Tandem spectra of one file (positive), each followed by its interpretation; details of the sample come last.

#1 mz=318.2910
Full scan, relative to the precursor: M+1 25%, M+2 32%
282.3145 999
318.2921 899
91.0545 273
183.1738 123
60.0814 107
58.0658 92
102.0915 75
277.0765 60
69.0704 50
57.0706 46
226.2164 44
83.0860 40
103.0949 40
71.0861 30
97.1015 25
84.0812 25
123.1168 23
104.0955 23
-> Mass differences fit HCl to 282.3145. Small ions: 102.0915 C5H12NO+, 91.0545 C7H7+. Often a marker: 91.0545 (benzyl or tropylium); isomers are possible. Ranked ion formulas (unconfirmed): C19H41ClN+, score 0.30. Observed at 2.7 min. Collision energy 35.

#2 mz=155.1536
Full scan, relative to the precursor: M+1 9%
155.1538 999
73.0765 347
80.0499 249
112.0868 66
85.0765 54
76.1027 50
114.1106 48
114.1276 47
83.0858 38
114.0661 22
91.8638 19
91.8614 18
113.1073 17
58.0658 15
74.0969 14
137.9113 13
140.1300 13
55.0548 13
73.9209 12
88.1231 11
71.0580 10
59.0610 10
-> Small ions: 114.1276 C7H16N+, 83.0858 C6H11+. Observed at 2.2 min. Collision energy 35.

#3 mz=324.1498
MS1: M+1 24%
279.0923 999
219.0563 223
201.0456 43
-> Best ion formula, uncertain: C20H23NOP+. Observed at 2.3 min. Collision energy 35.
Peak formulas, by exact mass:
- 279.0923 = C18H16OP+
- 201.0456 = C12H10OP+

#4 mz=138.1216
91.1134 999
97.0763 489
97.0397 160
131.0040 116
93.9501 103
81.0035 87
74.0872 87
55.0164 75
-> No annotation. The spectrum may be mixed. Observed at 2.4 min. Collision energy 35.

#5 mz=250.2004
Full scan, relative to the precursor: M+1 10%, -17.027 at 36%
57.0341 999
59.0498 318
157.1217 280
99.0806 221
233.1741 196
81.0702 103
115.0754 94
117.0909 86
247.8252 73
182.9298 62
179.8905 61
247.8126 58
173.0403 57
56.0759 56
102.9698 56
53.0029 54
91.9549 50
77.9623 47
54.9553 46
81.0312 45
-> C12H28NO4+; most likely C12H24O4 as [M+NH4]+. No structure assigned. Observed at 2.6 min. Collision energy 35.
Peak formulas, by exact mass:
- 233.1741 = C12H25O4+
- 157.1217 = C9H17O2+
- 117.0909 = C6H13O2+
- 115.0754 = C6H11O2+
- 99.0806 = C6H11O+
- 81.0702 = C6H9+
- 59.0498 = C3H7O+
- 57.0341 = C3H5O+
- 53.0029 = C3HO+

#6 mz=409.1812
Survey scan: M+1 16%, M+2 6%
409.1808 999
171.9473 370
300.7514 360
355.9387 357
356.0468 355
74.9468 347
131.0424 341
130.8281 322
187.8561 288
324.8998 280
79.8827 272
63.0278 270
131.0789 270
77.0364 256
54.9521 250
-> Best ion formula, uncertain: C16H34KO9+. This ion alone may not settle the call. Much of the strong signal is not assigned to this ion. Observed at 1.8 min. Collision energy 35.

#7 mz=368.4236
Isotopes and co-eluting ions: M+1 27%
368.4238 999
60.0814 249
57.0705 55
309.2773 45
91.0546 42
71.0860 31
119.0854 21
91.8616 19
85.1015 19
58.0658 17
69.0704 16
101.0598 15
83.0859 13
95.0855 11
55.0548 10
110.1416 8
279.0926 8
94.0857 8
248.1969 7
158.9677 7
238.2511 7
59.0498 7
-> [M]+ of C25H54N; probably docosyl(trimethyl)azanium, CCCCCCCCCCCCCCCCCCCCCC[N+](C)(C)C or a near isomer. Likely class: Organonitrogen compounds. Observed at 2.6 min. Collision energy 35.
Peak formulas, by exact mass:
- 368.4238 = C25H54N+ (precursor)
- 85.1015 = C6H13+
- 83.0859 = C6H11+
- 71.0860 = C5H11+
- 69.0704 = C5H9+
- 60.0814 = C3H10N+
- 58.0658 = C3H8N+
- 57.0705 = C4H9+
- 55.0548 = C4H7+
Chance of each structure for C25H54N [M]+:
- docosyl(trimethyl)azanium, CCCCCCCCCCCCCCCCCCCCCC[N+](C)(C)C: 0.72
- not listed: 0.28

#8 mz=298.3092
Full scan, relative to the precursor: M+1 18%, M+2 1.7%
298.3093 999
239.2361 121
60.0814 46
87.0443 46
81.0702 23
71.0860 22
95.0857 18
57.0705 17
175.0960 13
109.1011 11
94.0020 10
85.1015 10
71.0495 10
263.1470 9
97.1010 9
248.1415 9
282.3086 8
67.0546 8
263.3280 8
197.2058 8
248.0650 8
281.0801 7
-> C19H40NO+; most likely C19H40NO as [M]+. No structure assigned. Observed at 2.0 min. Collision energy 35.
Peak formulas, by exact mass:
- 298.3093 = C19H40NO+ (precursor)
- 239.2361 = C16H31O+
- 109.1011 = C8H13+
- 97.1010 = C7H13+
- 95.0857 = C7H11+
- 85.1015 = C6H13+
- 81.0702 = C6H9+
- 71.0860 = C5H11+
- 71.0495 = C4H7O+
- 67.0546 = C5H7+
- 60.0814 = C3H10N+
- 57.0705 = C4H9+
Chance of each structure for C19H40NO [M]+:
- CCCCCCCCCCCCC(=O)CCC[N+](C)(C)C (in silico): 0.15
- trimethyl(5-oxohexadecyl)azanium, CCCCCCCCCCCC(=O)CCCC[N+](C)(C)C: 0.05
- not listed: 0.80

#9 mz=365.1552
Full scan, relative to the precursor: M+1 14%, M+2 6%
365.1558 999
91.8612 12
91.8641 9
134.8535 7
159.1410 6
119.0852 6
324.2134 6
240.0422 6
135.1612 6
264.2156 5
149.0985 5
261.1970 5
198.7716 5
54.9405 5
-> The ion is C14H30KO8+. This ion alone may not settle the call. Observed at 1.8 min. Collision energy 35.

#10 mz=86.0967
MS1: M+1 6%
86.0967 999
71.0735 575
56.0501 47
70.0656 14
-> Best ion formula, uncertain: C5H12N+. Observed at 2.3 min. Collision energy 35.
Peak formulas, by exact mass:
- 86.0967 = C5H12N+ (precursor)
- 56.0501 = C3H6N+
Chance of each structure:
- n,n,n-trimethylethenaminium, C=C[N+](C)(C)C as [M]+: 0.17
- diethyl(methanidylidene)azanium, [CH-]=[N+](CC)CC as [M+H]+: 0.07
- N-ethenyl-N-methylethanamine, C=CN(C)CC as [M+H]+: 0.03
- not listed: 0.73

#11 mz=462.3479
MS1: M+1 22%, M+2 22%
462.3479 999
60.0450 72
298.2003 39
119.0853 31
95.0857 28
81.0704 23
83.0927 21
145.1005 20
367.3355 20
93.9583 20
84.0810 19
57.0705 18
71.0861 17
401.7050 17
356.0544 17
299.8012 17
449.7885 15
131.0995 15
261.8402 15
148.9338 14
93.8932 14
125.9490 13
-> Small ions: 119.0853 C9H11+, 95.0857 C7H11+, 84.0810 C5H10N+. Often a marker: 84.0810 (lysine or pipecolate immonium); isomers are possible. Observed at 2.4 min. Collision energy 35.

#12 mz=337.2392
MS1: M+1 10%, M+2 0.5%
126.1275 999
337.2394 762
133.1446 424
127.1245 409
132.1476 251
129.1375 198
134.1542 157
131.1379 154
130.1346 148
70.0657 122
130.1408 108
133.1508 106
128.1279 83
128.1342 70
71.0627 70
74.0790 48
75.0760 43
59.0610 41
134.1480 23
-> Small ions: 133.1446 C5H17N4+, 126.1275 C8H16N+. Observed at 2.7 min. Collision energy 35.

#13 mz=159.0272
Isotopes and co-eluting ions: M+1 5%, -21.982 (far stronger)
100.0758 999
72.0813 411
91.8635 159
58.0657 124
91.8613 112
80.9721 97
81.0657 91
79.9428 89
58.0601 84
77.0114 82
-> The ion is C5H4N4NaO+. This ion alone may not settle the call. Much of the strong signal is not assigned to this ion. Observed at 2.7 min. Collision energy 35.

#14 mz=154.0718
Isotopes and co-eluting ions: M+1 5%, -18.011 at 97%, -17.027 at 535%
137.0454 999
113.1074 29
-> The ion is C5H8N5O+. Observed at 2.8 min. Collision energy 35.
Peak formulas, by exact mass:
- 137.0454 = C5H5N4O+
Chance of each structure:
- 2-amino-1,2,3,8-tetrahydropurin-6-one, NC1NC(=O)C2=NCN=C2N1 as [M+H]+: 0.13
- Hypoxanthine, Oc1ncnc2nc[nH]c12 as [M+NH4]+: 0.07
- not listed: 0.80

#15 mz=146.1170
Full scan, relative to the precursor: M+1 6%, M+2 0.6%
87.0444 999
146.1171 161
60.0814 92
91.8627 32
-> [M]+ of C7H16NO2; best candidate, uncertain: Acetylcholine, CC(=O)OCC[N+](C)(C)C. Likely class: Organonitrogen compounds. Observed at 2.0 min. Collision energy 35.
Peak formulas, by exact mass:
- 146.1171 = C7H16NO2+ (precursor)
- 87.0444 = C4H7O2+
- 60.0814 = C3H10N+
Chance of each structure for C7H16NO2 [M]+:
- Acetylcholine, CC(=O)OCC[N+](C)(C)C: 0.52
- Deoxycarnitine, C[N+](C)(C)CCCC(=O)O: 0.05
- not listed: 0.43

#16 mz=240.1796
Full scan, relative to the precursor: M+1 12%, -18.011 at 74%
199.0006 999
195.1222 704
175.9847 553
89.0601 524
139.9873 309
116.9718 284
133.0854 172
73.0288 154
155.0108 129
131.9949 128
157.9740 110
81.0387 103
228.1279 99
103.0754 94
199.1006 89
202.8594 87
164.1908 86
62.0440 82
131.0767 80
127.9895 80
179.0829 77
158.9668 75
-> C10H26NO5+; most likely C10H22O5 as [M+NH4]+. No structure assigned. Much of the strong signal is not assigned to this ion. Observed at 2.3 min. Collision energy 35.

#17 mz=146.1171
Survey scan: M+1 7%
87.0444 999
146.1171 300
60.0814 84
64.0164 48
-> [M]+ of C7H16NO2; best candidate, uncertain: Acetylcholine, CC(=O)OCC[N+](C)(C)C. Likely class: Organonitrogen compounds. Observed at 2.6 min. Collision energy 35.
Peak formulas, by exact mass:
- 146.1171 = C7H16NO2+ (precursor)
- 87.0444 = C4H7O2+
- 60.0814 = C3H10N+
Chance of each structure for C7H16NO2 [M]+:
- Acetylcholine, CC(=O)OCC[N+](C)(C)C: 0.52
- Deoxycarnitine, C[N+](C)(C)CCCC(=O)O: 0.05
- not listed: 0.43

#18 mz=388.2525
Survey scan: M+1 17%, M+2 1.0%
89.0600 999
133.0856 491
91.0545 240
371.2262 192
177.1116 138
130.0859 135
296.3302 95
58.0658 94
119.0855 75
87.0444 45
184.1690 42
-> [M+NH4]+ of C16H34O9; probably Octaethylene glycol, OCCOCCOCCOCCOCCOCCOCCOCCO or a near isomer. Likely class: Organooxygen compounds. Observed at 2.3 min. Collision energy 35.
Peak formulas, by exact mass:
- 371.2262 = C16H35O9+
- 184.1690 = C11H22NO+
- 177.1116 = C8H17O4+
- 133.0856 = C6H13O3+
- 119.0855 = C9H11+
- 91.0545 = C7H7+
- 89.0600 = C4H9O2+
- 87.0444 = C4H7O2+
Chance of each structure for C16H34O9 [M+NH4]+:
- Octaethylene glycol, OCCOCCOCCOCCOCCOCCOCCOCCO: 0.43
- not listed: 0.57

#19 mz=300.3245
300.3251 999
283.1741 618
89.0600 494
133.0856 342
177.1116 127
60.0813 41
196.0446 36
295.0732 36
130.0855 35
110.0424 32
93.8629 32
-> Small ions: 89.0600 C4H9O2+. Often a marker: 89.0600 (polyethylene glycol unit); isomers are possible. The spectrum may be mixed. Observed at 2.2 min. Collision energy 35.

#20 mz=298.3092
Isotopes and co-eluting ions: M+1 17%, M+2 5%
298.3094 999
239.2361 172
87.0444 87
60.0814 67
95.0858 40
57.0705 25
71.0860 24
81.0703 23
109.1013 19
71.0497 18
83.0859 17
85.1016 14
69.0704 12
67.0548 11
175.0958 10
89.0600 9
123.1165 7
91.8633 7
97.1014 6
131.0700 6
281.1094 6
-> C19H40NO+; most likely C19H40NO as [M]+. No structure assigned. Observed at 2.4 min. Collision energy 35.
Peak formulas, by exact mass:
- 298.3094 = C19H40NO+ (precursor)
- 239.2361 = C16H31O+
- 123.1165 = C9H15+
- 109.1013 = C8H13+
- 95.0858 = C7H11+
- 85.1016 = C6H13+
- 83.0859 = C6H11+
- 81.0703 = C6H9+
- 71.0860 = C5H11+
- 71.0497 = C4H7O+
- 69.0704 = C5H9+
- 67.0548 = C5H7+
- 60.0814 = C3H10N+
- 57.0705 = C4H9+
Chance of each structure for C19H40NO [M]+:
- CCCCCCCCCCCCC(=O)CCC[N+](C)(C)C (in silico): 0.15
- trimethyl(5-oxohexadecyl)azanium, CCCCCCCCCCCC(=O)CCCC[N+](C)(C)C: 0.05
- not listed: 0.80

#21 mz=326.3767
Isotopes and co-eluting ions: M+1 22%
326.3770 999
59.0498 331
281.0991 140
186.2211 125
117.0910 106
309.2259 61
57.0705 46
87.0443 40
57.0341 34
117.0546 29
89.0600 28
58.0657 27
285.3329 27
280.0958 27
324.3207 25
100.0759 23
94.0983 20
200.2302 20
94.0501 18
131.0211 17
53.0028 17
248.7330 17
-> Best ion formula, uncertain: C22H48N+. Observed at 2.5 min. Collision energy 35.

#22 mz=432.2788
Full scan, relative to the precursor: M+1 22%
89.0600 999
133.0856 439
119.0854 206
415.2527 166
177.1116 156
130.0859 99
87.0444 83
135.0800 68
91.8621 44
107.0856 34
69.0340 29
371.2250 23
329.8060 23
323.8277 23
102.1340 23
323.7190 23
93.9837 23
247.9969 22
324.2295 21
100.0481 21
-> [M+NH4]+ of C18H38O10, probably Nonaethylene glycol, OCCOCCOCCOCCOCCOCCOCCOCCOCCO. Likely class: Organooxygen compounds. Observed at 2.6 min. Collision energy 35.
Peak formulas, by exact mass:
- 415.2527 = C18H39O10+
- 177.1116 = C8H17O4+ (piece *CCOCCOCCOCCO)
- 135.0800 = C9H11O+
- 133.0856 = C6H13O3+ (piece *CCOCCOCCO)
- 119.0854 = C9H11+
- 89.0600 = C4H9O2+ (piece *CCOCCO)
- 87.0444 = C4H7O2+
Chance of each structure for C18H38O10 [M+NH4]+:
- Nonaethylene glycol, OCCOCCOCCOCCOCCOCCOCCOCCOCCO: 0.73
- not listed: 0.27

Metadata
MS platform: Thermo Q Exactive Orbitrap
This injection: run type: pooled QC; method: HILIC, positive ion mode; sample source: Tectum; chromatography: HILIC; Thermo Accucore Amide HILIC (150 x 2.1mm, 2.6um); material: Eye tissue
Data set: Metabolomic analysis of Axon Regeneration in Xenopus laevis Tectum
Accession: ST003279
